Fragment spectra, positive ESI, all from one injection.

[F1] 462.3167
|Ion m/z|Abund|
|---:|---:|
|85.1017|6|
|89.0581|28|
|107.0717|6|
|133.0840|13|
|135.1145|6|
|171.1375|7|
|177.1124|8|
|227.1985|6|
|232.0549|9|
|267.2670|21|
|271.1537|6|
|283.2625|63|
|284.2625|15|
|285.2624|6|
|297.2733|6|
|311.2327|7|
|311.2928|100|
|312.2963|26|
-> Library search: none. Tentative formulas, best first: C22H44N3O7+, score 0.11. Small ions: 85.1017 C6H13+. Retention time: 8.0 min.

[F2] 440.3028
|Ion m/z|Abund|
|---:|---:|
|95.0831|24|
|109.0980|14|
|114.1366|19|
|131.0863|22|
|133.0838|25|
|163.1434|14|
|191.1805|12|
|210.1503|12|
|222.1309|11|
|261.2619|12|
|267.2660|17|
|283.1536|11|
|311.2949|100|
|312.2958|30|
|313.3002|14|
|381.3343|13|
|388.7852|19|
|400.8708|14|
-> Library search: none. No confident formula. Small ions: 163.1434 C7H19N2O2+. Retention time: 8.0 min.

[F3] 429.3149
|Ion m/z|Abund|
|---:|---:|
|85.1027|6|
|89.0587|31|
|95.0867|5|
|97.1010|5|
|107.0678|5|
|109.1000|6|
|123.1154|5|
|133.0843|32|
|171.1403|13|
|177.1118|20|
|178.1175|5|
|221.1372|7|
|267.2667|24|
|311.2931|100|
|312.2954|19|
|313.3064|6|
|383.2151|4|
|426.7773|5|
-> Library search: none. No confident formula. Small ions: 97.1010 C7H13+, 89.0587 C4H9O2+. Often a marker: 89.0587 (polyethylene glycol unit); isomers are possible. Retention time: 8.0 min.

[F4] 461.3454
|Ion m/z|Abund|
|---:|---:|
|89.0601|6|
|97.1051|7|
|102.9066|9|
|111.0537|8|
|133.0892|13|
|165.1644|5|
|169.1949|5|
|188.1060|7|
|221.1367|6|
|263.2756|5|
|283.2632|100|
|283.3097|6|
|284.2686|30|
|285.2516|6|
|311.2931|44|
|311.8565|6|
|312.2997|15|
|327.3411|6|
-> Ion formula probably C25H49O7+. This scan alone may not settle the call. Estimated probability 0.77. Retention time: 8.0 min.
Annotated peaks: 165.1644 = C12H21+ | 169.1949 = C12H25+ | 283.2632 = C18H35O2+ loss of C7H14O5 | 311.2931 = C20H39O2+ loss of C5H10O5
Possible structures for C25H48O7 [M+H]+ (probability): CCCCCCCCCCCCCCCC(=O)OCCOCCOCCOCC(=O)OC, p=0.07 | CCCCCCCCCCCCCCCC(=O)OCCOCCOCCOCCC(=O)O, p=0.06 | none of these, p=0.87

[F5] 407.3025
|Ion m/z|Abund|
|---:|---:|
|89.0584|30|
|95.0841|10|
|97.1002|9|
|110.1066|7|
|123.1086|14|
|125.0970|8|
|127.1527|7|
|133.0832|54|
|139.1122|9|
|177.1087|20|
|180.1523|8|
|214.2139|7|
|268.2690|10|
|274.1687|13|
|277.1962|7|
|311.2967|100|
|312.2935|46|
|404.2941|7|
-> Ion formula probably C21H43O7+. This scan alone may not settle the call. Much of the strong signal is not assigned to this ion. Retention time: 8.0 min.

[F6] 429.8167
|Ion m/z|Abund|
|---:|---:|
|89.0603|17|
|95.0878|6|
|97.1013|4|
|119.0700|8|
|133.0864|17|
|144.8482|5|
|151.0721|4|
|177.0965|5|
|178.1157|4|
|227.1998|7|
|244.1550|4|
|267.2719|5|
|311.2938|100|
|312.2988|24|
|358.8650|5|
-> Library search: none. No confident formula. Small ions: 133.0864 C6H13O3+, 119.0700 C5H11O3+, 89.0603 C4H9O2+. Often a marker: 133.0864 (polyethylene glycol unit), 89.0603 (polyethylene glycol unit); isomers are possible. Retention time: 8.0 min.

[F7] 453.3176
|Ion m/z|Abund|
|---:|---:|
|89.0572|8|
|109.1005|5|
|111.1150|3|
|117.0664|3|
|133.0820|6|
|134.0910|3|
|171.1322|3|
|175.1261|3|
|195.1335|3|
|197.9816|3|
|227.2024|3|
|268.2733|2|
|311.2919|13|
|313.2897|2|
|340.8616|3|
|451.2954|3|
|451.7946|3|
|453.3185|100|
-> [M+Na]+ of C24H46O6; a weak lead is Sorbitan stearate, CCCCCCCCCCCCCCCCCC(=O)OCC(O)C1OCC(O)C1O or something close to it. Retention time: 8.0 min.

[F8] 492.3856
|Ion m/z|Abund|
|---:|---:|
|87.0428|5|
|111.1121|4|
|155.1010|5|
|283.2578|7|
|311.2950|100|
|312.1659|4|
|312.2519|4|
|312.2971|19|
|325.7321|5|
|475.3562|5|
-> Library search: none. Tentative formulas, best first: C33H50NO2+, score 0.14. Retention time: 8.0 min.

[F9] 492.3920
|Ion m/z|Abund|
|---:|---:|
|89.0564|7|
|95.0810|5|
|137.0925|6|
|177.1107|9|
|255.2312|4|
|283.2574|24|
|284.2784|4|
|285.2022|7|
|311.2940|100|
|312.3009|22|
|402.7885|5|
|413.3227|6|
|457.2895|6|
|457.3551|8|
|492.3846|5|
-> [M+NH4]+ of C26H50O7; a weak lead is 2-[2-[2-(2-octadecanoyloxyethoxy)ethoxy]ethoxy]acetic acid, CCCCCCCCCCCCCCCCCC(=O)OCCOCCOCCOCC(=O)O or something close to it. This scan alone may not settle the call. Estimated probability 0.65. Retention time: 8.1 min.
Annotated peaks: 255.2312 = C16H31O2+ | 311.2940 = C20H39O2+ loss of C6H15NO5 | 413.3227 = C24H45O5+ loss of C2H9NO2 | 492.3846 = C26H54NO7+ (precursor)
Possible structures for C26H50O7 [M+NH4]+ (probability): 2-[2-[2-(2-octadecanoyloxyethoxy)ethoxy]ethoxy]acetic acid, CCCCCCCCCCCCCCCCCC(=O)OCCOCCOCCOCC(=O)O, p=0.65 | none of these, p=0.35

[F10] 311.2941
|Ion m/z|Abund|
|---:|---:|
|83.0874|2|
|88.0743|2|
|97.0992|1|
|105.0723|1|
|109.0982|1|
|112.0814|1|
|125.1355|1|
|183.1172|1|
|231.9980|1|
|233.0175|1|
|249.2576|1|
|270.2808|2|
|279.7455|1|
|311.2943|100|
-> Likely formula C20H38O2 ([M+H]+, ion C20H39O2+). Retention time: 8.1 min.

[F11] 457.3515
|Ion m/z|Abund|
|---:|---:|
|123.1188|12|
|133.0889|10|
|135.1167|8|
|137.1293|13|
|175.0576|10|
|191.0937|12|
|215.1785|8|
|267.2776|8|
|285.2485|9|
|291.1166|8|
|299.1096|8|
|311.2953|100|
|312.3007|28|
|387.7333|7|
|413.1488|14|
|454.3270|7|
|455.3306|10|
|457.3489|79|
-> Ion formula probably C26H49O6+. Estimated probability 0.81. Retention time: 8.1 min.
Annotated peaks: 135.1167 = C10H15+ | 215.1785 = C16H23+ | 311.2953 = C20H39O2+ loss of C6H10O4 | 457.3489 = C26H49O6+ (precursor)

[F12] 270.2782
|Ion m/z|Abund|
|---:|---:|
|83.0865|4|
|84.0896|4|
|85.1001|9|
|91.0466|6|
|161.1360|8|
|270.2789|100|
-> Composition C17H36NO+; not identified further. This scan alone may not settle the call. Retention time: 8.1 min.

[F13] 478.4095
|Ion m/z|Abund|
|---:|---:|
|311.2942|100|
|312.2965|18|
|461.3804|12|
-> Composition C26H56NO6+; not identified further. Much of the strong signal is not assigned to this ion. Retention time: 8.1 min.

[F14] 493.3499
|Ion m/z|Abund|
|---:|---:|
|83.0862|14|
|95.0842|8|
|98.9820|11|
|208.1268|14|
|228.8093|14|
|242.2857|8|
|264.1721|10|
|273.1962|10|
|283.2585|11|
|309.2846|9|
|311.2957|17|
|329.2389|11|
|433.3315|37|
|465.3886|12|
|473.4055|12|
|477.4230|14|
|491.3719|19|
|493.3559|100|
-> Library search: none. No confident formula. Small ions: 83.0862 C6H11+. Retention time: 8.2 min.

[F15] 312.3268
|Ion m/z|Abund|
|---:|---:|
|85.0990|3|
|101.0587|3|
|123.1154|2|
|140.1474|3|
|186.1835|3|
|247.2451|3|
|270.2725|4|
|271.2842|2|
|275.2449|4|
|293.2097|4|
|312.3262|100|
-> Ion formula probably C20H42NO+. This scan alone may not settle the call. Retention time: 8.2 min.

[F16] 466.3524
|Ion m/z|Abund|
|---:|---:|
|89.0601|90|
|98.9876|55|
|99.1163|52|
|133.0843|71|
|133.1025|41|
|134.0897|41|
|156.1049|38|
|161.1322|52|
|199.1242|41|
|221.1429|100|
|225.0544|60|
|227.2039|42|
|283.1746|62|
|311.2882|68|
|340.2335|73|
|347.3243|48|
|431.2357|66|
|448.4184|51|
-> Ion formula probably C27H48NO5+. Retention time: 8.3 min.

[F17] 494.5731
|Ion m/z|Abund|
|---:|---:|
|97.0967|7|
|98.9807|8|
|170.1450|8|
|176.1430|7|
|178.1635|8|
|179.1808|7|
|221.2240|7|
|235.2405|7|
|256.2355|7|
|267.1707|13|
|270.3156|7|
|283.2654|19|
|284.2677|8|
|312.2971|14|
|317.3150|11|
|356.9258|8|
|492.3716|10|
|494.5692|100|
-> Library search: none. No confident formula. Retention time: 8.3 min.

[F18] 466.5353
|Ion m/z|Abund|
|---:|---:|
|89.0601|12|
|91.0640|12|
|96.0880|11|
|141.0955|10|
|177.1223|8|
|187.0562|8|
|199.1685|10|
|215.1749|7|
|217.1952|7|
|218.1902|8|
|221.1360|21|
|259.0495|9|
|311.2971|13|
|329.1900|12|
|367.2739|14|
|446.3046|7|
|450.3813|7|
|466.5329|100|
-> Ion formula probably C32H68N+. This scan alone may not settle the call. Retention time: 8.3 min.

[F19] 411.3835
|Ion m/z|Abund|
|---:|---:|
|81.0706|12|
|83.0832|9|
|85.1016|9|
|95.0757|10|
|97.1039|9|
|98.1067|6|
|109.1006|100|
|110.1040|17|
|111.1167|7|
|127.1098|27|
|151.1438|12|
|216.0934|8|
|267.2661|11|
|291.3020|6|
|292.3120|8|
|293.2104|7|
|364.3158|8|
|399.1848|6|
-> Likely formula C26H50O3 ([M+H]+, ion C26H51O3+). This scan alone may not settle the call. Estimated probability 0.76. Retention time: 8.3 min.
Annotated peaks: 81.0706 = C6H9+ | 85.1016 = C6H13+ | 109.1006 = C8H13+ | 111.1167 = C8H15+ | 267.2661 = C18H35O+ loss of C8H16O2
Possible structures for C26H50O3 [M+H]+ (probability): 4-(oxolan-2-yl)butan-2-yl octadecanoate, CCCCCCCCCCCCCCCCCC(=O)OC(C)CCC1CCCO1, p=0.13 | octyl (Z,12R)-12-hydroxyoctadec-9-enoate, CCCCCCCCOC(=O)CCCCCCCC=CCC(O)CCCCCC, p=0.03 | none of these, p=0.84

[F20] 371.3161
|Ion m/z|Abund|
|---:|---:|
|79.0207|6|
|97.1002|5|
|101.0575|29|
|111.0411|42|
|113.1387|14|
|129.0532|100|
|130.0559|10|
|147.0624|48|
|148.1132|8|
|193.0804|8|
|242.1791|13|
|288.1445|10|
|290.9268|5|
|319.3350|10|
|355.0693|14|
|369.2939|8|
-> Composition C22H43O4+; not identified further. This scan alone may not settle the call. Much of the strong signal is not assigned to this ion. Retention time: 8.3 min.

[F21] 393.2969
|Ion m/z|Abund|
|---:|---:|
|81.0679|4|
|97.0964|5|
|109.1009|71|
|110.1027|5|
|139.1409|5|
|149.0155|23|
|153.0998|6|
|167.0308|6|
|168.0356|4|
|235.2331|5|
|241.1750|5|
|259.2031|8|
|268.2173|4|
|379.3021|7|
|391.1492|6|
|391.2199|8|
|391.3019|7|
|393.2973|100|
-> Likely formula C22H42O4 ([M+Na]+, ion C22H42NaO4+). This scan alone may not settle the call. Estimated probability 0.77. Retention time: 8.3 min.
Annotated peaks: 109.1009 = C8H13+ | 167.0308 = C6H8NaO4+ | 259.2031 = C16H28NaO+ loss of C6H14O3 | 393.2973 = C22H42NaO4+ (precursor)
Possible structures for C22H42O4 [M+Na]+ (probability): Dioctyl adipate, CCCCCCCCOC(=O)CCCCC(=O)OCCCCCCCC, p=0.16 | none of these, p=0.84

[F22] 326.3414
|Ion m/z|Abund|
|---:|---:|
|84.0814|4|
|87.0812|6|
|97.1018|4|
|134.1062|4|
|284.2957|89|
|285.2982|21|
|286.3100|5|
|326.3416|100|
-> Likely formula C21H43NO ([M+H]+, ion C21H44NO+). Estimated probability 0.85. Retention time: 8.4 min.
Annotated peaks: 84.0814 = C5H10N+ | 87.0812 = C5H11O+ | 97.1018 = C7H13+ | 284.2957 = C18H38NO+ loss of C3H6 | 286.3100 = C18H40NO+ loss of C3H4 | 326.3416 = C21H44NO+ (precursor)
Possible structures for C21H43NO [M+H]+ (probability): N-propan-2-yloctadecanamide, CCCCCCCCCCCCCCCCCC(=O)NC(C)C, p=0.43 | none of these, p=0.57

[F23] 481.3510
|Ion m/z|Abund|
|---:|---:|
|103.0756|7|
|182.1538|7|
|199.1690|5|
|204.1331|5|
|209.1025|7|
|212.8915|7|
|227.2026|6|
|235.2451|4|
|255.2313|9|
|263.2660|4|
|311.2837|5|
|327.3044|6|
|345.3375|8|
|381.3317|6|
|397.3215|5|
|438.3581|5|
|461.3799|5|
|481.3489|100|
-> Composition C26H50NaO6+; not identified further. Another ion of the same compound would help confirm this. Retention time: 8.4 min.

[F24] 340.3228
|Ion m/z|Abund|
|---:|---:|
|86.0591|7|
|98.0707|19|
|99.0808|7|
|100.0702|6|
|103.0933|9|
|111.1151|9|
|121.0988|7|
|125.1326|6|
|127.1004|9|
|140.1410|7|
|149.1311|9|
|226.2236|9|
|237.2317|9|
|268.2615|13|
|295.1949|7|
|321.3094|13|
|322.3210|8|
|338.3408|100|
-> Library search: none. No confident formula. Small ions: 125.1326 C9H17+, 99.0808 C6H11O+, 98.0707 C4H8N3+, 86.0591 C4H8NO+. Retention time: 8.4 min.

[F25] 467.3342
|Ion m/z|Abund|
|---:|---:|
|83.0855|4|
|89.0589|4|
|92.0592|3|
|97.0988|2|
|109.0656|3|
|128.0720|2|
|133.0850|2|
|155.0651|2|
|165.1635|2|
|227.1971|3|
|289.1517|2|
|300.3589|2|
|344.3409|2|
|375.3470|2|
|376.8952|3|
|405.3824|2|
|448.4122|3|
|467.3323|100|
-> Ion formula probably C25H48NaO6+. Another ion of the same compound would help confirm this. Retention time: 8.5 min.

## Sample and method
Organism or sample type: Homo sapiens
Mass spectrometer: maXis impact HD
Material: stool (fecal swab)
Extract: 90% ethanol-water
Method: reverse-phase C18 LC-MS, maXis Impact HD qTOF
Data set: American Gut Phase 1 - Metabolomics
Accession: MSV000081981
